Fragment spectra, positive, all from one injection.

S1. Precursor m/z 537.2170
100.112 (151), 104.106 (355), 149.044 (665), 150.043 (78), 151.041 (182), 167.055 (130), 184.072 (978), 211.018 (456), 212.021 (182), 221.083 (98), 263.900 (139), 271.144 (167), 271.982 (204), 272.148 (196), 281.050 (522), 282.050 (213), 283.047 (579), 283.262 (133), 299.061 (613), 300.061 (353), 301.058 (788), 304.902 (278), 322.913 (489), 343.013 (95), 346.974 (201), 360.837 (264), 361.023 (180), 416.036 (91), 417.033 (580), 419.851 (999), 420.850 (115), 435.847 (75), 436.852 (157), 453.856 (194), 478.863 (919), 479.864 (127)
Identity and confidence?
Fragments with one fitting formula: 104.106 C5H14NO+, 100.112 C6H14N+. Commonly read as 104.106 (choline), though other structures fit. RT = 1301 s

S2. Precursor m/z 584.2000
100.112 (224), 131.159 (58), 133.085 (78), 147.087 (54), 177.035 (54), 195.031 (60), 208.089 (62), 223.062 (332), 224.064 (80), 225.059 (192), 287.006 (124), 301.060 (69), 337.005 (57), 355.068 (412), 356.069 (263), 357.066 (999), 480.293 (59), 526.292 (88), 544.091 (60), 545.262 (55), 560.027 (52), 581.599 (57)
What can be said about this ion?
Fragments with one fitting formula: 133.085 C6H13O3+, 100.112 C6H14N+. RT = 1322 s

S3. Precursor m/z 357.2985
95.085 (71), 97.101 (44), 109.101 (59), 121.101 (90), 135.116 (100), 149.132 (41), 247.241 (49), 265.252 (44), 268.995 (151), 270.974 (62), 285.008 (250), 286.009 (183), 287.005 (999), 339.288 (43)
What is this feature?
Ion formula C21H41O4+; adduct and structure open. Some main peaks are unassigned, so the spectrum may be mixed. RT = 1323 s

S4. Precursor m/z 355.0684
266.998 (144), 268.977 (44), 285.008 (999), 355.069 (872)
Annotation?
Reads as siloxane background ion. (p = 0.95). RT = 1332 s

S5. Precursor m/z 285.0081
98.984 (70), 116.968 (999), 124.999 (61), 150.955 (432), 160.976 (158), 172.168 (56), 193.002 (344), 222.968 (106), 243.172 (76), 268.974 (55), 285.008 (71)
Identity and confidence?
Reads as inorganic or metal-containing ion. (p = 0.80). RT = 1340 s

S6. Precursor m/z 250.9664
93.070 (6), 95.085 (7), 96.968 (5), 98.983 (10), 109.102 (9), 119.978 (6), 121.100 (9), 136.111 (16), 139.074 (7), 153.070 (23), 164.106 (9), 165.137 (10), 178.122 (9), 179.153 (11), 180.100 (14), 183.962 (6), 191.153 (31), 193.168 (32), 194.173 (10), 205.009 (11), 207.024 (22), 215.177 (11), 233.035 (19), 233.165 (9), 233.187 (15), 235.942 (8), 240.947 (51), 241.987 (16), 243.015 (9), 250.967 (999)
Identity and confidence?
Not annotated. RT = 1356 s

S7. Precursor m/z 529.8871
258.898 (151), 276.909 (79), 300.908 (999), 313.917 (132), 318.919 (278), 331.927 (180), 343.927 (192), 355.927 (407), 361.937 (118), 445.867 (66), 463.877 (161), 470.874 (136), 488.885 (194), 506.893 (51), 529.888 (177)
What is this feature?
Reads as inorganic or metal-containing ion. (p = 0.80). RT = 1365 s

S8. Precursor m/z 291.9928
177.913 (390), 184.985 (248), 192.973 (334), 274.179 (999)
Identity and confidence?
Reads as inorganic or metal-containing ion. (p = 0.65). RT = 1366 s

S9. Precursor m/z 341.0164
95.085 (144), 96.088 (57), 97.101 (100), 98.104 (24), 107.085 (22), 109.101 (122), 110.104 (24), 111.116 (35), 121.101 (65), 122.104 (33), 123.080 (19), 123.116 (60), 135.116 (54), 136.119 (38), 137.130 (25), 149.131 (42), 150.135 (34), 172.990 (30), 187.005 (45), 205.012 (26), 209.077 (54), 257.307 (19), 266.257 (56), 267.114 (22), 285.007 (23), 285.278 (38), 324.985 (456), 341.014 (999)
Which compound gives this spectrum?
Fragments with one fitting formula: 135.116 C10H15+, 123.116 C9H15+, 121.101 C9H13+, 111.116 C8H15+, 109.101 C8H13+, 97.101 C7H13+, 95.085 C7H11+. Formula candidates: C10H15O9P2+ 0.29. RT = 1367 s

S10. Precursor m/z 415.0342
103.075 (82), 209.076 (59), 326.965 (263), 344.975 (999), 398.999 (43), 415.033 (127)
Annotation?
Reads as inorganic or metal-containing ion. (p = 0.80). RT = 1369 s

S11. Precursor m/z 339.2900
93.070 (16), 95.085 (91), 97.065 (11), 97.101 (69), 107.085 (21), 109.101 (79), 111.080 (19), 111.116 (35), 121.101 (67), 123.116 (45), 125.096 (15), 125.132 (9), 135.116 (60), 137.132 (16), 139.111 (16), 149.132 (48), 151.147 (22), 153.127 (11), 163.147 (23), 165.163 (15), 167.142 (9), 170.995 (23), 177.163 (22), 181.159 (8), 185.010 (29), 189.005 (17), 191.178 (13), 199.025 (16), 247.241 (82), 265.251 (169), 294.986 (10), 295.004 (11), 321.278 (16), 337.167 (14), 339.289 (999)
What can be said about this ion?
Fragments with one fitting formula: 165.163 C12H21+, 163.147 C12H19+, 153.127 C10H17O+, 151.147 C11H19+, 149.132 C11H17+, 139.111 C9H15O+, 137.132 C10H17+, 135.116 C10H15+, 125.132 C9H17+, 125.096 C8H13O+, 123.116 C9H15+, 121.101 C9H13+, 111.116 C8H15+, 111.080 C7H11O+, 109.101 C8H13+, 107.085 C8H11+, 97.101 C7H13+, 97.065 C6H9O+, 95.085 C7H11+, 93.070 C7H9+. RT = 1370 s

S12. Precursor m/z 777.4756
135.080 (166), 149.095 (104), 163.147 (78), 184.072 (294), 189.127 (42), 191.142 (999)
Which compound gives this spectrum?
Fragments with one fitting formula: 163.147 C12H19+, 135.080 C9H11O+. RT = 1385 s

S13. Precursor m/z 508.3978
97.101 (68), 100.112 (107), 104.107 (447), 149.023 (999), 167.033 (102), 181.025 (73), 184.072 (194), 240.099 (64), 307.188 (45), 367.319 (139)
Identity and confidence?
Fragments with one fitting formula: 104.107 C5H14NO+, 100.112 C6H14N+, 97.101 C7H13+. Commonly read as 104.107 (choline), though other structures fit. RT = 1386 s

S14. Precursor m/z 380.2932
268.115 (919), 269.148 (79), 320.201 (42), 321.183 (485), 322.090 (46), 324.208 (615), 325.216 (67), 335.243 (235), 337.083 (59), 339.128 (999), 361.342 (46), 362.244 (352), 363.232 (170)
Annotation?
Ion formula C26H38NO+; adduct and structure open. This scan alone may not settle the call. Some main peaks are unassigned, so the spectrum may be mixed. RT = 1391 s

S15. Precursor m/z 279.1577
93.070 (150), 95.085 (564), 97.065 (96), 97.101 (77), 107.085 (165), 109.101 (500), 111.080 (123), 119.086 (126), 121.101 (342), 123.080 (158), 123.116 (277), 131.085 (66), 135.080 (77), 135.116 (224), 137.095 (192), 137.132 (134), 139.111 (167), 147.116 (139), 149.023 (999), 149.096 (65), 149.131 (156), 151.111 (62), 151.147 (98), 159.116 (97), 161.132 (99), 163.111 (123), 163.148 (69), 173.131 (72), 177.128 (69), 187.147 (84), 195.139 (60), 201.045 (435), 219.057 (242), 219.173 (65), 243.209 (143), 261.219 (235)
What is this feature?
C16H23O4+; most likely C16H22O4 as [M+H]+. No structure assigned. Class: Benzene and substituted derivatives. (p = 0.95). RT = 1394 s.
Peaks:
93.070 C7H9+
95.085 C7H11+
97.065 C6H9O+
97.101 C7H13+
107.085 C8H11+
109.101 C8H13+
111.080 C7H11O+
119.086 C9H11+
121.101 C9H13+
123.080 C8H11O+
123.116 C9H15+
131.085 C10H11+
135.080 C9H11O+
135.116 C10H15+
137.095 C9H13O+
137.132 C10H17+
139.111 C9H15O+
147.116 C11H15+
149.023 C8H5O3+
149.096 C10H13O+
149.131 C11H17+
151.111 C10H15O+
151.147 C11H19+
159.116 C12H15+
161.132 C12H17+
163.111 C11H15O+
163.148 C12H19+
173.131 C13H17+
187.147 C14H19+ (loss of C2H4O4)
Candidates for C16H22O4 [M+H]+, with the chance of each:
Dibutyl phthalate, CCCCOC(=O)c1ccccc1C(=O)OCCCC: 0.30
Diisobutyl phthalate, CC(C)COC(=O)c1ccccc1C(=O)OCC(C)C: 0.07
not listed: 0.63

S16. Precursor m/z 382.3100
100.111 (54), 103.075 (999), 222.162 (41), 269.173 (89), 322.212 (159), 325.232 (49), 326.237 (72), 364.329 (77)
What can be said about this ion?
Fragments with one fitting formula: 103.075 C5H11O2+, 100.111 C6H14N+. RT = 1395 s

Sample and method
Species: Mus musculus
Mass spectrometer: LTQ Orbitrap Velos
Study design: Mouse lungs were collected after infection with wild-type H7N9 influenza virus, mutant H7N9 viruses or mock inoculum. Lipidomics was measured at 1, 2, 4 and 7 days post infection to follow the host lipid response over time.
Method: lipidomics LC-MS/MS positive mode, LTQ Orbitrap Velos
Material: lung
Time: 1 days
Study: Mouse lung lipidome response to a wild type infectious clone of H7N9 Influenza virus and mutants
Tags: omics, lipidomics, H7N9
